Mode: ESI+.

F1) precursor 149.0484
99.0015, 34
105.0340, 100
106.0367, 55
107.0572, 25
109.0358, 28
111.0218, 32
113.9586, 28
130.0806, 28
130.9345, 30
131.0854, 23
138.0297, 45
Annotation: No confident match or formula. RT = 3.1 min

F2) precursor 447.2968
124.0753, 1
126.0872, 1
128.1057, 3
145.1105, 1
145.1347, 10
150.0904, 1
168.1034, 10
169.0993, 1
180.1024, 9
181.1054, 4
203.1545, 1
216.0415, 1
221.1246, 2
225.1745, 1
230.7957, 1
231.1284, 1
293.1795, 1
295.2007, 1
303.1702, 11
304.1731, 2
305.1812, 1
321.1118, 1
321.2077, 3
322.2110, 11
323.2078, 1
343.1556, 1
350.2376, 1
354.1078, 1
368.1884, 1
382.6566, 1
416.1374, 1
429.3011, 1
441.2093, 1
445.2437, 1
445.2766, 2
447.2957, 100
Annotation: Fragments with one fitting formula: 145.1347 C7H17N2O+. RT = 3.1 min

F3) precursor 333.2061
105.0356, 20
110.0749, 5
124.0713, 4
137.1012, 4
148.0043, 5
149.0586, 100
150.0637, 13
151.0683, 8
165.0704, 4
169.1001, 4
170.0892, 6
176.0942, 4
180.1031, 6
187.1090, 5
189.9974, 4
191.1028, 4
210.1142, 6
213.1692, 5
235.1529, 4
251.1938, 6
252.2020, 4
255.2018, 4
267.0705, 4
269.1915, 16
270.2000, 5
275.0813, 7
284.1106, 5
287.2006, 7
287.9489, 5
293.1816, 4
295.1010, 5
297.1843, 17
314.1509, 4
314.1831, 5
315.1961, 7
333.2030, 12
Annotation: Composition C20H29O4+; not identified further. RT = 3.0 min

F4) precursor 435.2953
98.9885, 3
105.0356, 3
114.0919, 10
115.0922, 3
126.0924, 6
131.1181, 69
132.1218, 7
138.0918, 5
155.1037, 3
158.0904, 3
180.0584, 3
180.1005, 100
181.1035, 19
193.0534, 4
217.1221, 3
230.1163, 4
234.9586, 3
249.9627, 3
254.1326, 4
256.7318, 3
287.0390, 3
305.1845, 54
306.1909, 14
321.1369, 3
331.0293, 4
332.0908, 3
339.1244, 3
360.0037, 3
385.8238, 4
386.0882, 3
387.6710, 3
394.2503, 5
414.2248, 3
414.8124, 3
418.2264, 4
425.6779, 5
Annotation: Fragments with one fitting formula: 138.0918 C8H12NO+, 126.0924 C7H12NO+, 114.0919 C6H12NO+. RT = 3.1 min

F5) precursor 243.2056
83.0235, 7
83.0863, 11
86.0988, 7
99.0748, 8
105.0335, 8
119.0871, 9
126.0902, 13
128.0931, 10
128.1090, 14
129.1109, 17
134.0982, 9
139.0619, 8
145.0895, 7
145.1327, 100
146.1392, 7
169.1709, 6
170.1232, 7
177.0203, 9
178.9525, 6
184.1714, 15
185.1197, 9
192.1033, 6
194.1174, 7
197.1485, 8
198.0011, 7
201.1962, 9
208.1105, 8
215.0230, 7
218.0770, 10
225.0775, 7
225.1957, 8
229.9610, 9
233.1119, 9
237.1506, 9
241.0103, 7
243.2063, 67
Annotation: Fragments with one fitting formula: 169.1709 C10H21N2+, 83.0863 C6H11+. RT = 3.1 min

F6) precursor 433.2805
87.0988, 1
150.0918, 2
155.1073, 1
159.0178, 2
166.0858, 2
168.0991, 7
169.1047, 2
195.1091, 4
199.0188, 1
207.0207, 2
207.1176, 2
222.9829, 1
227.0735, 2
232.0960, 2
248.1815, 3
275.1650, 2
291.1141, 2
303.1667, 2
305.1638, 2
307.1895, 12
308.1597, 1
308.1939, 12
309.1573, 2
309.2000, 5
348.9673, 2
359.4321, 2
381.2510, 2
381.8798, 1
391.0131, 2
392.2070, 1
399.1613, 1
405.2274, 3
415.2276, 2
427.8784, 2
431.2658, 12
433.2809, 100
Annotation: Fragments with one fitting formula: 155.1073 C9H15O2+, 150.0918 C9H12NO+. RT = 2.9 min

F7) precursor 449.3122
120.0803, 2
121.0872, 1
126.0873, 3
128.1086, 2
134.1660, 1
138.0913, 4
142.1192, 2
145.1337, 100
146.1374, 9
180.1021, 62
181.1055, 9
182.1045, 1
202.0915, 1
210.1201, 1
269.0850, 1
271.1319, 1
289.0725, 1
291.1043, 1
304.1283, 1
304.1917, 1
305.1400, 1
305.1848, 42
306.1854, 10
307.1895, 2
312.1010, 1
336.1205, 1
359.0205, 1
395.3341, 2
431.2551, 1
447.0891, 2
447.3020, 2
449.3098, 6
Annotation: Formula candidates: C24H41N4O4+ (score 0.14, explains 69%). RT = 3.2 min

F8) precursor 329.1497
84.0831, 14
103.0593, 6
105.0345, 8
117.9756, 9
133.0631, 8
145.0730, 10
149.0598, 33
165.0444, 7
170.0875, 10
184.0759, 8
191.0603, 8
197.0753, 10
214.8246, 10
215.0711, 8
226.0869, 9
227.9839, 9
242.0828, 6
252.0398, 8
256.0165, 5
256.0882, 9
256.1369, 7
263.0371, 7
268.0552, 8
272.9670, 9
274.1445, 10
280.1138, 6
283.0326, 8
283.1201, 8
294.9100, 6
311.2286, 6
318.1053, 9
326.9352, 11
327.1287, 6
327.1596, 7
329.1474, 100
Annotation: Ion formula probably C16H22N2NaO4+. This ion alone may not settle the call. RT = 2.8 min

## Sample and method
Organism: Homo sapiens
Acquired on: impact
Sample: extract: ethanol-water (9:1); material: feces; method: C18 reverse phase, ESI positive, Maxis Impact HD; time: day 2; clinical group: healthy
Title: Malawi Legume Study
